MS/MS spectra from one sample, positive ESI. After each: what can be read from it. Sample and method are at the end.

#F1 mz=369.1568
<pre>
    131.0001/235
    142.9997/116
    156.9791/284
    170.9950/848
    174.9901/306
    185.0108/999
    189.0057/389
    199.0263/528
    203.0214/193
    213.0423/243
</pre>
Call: Likely metal adduct ion. Retention 592 s.

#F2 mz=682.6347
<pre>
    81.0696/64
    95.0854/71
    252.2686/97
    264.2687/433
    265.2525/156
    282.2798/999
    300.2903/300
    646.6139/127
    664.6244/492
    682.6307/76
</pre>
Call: Tentatively the lipid Cer 42:1;O4 (C42H83NO5, [M+H]+). Retention 654 s.
Annotated peaks: 81.0696 C6H9+; 95.0854 C7H11+; 252.2686 C17H34N+; 264.2687 C18H34N+; 265.2525 C18H33O+; 282.2798 C18H36NO+; 300.2903 C18H38NO2+; 646.6139 C42H80NO3+ loss of 2 H2O; 664.6244 C42H82NO4+ loss of H2O; 682.6307 C42H84NO5+ precursor

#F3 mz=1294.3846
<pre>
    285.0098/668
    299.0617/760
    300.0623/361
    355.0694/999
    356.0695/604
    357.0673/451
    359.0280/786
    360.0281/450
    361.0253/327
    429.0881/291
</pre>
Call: Likely siloxane background ion. Retention 783 s.

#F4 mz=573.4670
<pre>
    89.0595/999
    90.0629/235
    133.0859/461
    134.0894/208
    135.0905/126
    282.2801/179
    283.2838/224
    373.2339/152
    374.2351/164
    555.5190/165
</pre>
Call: Tentative composition C28H65N2O9+. This ion alone may not settle the call. Retention 700 s.

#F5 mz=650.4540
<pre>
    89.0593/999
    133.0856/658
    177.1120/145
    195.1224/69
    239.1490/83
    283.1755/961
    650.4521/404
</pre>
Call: By mass alone: 133.0856 C6H13O3+, 89.0593 C4H9O2+. Often a marker: 133.0856 (polyethylene glycol unit), 89.0593 (polyethylene glycol unit); isomers are possible. No formula scored well. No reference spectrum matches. Retention 814 s.

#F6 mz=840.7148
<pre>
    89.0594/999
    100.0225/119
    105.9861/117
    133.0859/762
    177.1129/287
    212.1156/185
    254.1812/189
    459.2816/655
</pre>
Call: By mass alone: 133.0859 C6H13O3+, 89.0594 C4H9O2+. Often a marker: 133.0859 (polyethylene glycol unit), 89.0594 (polyethylene glycol unit); isomers are possible. No formula scored well. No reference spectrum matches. Retention 826 s.

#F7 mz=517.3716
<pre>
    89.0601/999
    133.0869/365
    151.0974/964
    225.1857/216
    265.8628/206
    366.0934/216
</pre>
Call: Composition C26H54NaO8+; not identified further. This ion alone may not settle the call. Retention 814 s.

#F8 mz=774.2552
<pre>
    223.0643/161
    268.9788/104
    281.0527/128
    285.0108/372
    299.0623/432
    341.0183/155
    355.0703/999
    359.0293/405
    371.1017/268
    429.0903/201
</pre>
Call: No formula scored well. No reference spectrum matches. Retention 825 s.

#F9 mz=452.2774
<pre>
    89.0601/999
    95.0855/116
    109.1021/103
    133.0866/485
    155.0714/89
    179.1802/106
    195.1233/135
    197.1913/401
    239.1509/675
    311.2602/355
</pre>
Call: Probably LPE 16:1, C21H42NO7P, as [M+H]+. Retention 590 s.
Annotated peaks: 89.0601 C4H9O2+; 95.0855 C7H11+; 133.0866 C6H13O3+; 179.1802 C13H23+; 239.1509 C13H21NO3+•

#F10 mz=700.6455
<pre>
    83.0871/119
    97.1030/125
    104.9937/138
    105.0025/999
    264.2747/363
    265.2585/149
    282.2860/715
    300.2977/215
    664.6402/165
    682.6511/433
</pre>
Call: Tentative composition C42H86NO6+. Some main peaks are unassigned, so the spectrum may be mixed. Retention 781 s.

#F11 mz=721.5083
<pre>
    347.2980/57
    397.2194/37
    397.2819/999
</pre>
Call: Tentative composition C36H74NaO12+. This ion alone may not settle the call. Retention 709 s.

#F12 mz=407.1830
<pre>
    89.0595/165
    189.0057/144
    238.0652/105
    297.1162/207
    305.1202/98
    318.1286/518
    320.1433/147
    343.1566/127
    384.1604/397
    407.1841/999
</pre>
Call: By mass alone: 89.0595 C4H9O2+. Often a marker: 89.0595 (polyethylene glycol unit); isomers are possible. No formula scored well. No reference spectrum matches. Retention 598 s.

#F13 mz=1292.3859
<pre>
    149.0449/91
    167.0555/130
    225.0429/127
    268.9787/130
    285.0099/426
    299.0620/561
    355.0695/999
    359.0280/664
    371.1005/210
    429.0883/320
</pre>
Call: Likely siloxane background ion. Retention 805 s.

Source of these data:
Organism or sample type: Amycolatopsis japonicum
Mass spectrometer: Orbitrap ID-X
Preparation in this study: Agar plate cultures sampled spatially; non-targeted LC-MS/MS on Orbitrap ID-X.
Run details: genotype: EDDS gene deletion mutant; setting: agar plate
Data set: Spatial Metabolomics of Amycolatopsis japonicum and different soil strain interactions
